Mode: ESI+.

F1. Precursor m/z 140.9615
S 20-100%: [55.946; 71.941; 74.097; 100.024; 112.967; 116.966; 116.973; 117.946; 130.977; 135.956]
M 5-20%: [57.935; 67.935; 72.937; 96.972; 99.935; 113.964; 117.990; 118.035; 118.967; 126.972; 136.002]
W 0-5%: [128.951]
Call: Likely inorganic or metal-containing ion. Estimated probability 0.80. RT 14 s.

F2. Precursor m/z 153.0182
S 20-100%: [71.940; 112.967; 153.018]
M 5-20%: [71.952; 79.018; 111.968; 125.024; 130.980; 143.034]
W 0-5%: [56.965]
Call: Ion formula probably C7H5O4+. This spectrum alone may not be enough to confirm it. RT 18 s.

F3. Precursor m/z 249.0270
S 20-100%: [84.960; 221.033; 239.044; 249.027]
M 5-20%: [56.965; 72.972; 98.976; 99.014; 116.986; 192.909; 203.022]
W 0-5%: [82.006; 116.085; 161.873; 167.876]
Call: Likely calcium adduct ion: CaC7H13O7+. Estimated probability 0.95. RT 17 s.

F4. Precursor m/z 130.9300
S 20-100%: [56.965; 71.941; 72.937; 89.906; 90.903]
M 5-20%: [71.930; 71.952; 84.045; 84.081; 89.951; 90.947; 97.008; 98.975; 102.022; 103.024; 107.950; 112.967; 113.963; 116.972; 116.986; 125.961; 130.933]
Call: Likely inorganic or metal-containing ion. Estimated probability 0.65. RT 16 s.

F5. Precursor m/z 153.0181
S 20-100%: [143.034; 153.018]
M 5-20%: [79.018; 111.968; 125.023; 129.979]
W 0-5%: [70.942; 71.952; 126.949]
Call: Composition C7H5O4+; not identified further. RT 118 s.

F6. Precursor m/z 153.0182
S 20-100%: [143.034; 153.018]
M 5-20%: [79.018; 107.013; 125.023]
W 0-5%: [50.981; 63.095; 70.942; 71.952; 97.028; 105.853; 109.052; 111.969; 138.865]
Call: Composition C7H5O4+; not identified further. Estimated probability 1.00. RT 82 s.
Assigned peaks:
- m/z 153.018 C7H5O4+ (precursor)
- m/z 125.023 C6H5O3+ (loss of CO)
- m/z 97.028 C5H5O2+ (loss of C2O2)
- m/z 79.018 C5H3O+ (loss of C2H2O3)

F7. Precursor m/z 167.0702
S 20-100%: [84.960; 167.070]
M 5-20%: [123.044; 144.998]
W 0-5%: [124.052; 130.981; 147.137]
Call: Composition C9H11O3+; not identified further. This scan alone may not settle the call. RT 24 s.

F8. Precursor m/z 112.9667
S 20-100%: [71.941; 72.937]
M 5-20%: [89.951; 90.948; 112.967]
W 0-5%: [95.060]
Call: Likely inorganic or metal-containing ion. Estimated probability 0.80. RT 15 s.

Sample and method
Species: Mus musculus
MS platform: Q Exactive
This injection: social defeat: SD; material: feces; time: day -1; method: C18 reverse phase, positive mode, Q Exactive; latitude and longitude as deposited: 40.10 N, 107.25 W; treatment: vehicle (borate-buffered saline); setting: normal light:dark cycle; strain: C57BL/6N
Project: ONR Primary - Stool
Tags: GNPS, stool, sleep, metabolomics
